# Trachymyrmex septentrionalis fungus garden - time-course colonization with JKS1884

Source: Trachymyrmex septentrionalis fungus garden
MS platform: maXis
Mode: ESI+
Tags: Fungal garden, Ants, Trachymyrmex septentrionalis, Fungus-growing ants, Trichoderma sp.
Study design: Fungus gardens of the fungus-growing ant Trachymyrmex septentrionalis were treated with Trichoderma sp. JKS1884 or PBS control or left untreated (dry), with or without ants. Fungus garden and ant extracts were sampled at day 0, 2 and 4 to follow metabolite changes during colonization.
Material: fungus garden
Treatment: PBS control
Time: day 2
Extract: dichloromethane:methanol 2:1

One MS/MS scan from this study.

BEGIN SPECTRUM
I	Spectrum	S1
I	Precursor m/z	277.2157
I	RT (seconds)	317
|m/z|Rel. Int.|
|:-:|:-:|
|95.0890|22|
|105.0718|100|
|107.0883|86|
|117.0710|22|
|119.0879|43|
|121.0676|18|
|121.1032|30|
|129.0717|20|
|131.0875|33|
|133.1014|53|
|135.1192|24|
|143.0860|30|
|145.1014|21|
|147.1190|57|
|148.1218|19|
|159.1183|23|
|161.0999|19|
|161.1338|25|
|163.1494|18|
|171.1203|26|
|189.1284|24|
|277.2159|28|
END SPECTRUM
Ion formula C18H29O2+; adduct and structure open. Much of the strong signal is not assigned to this ion.
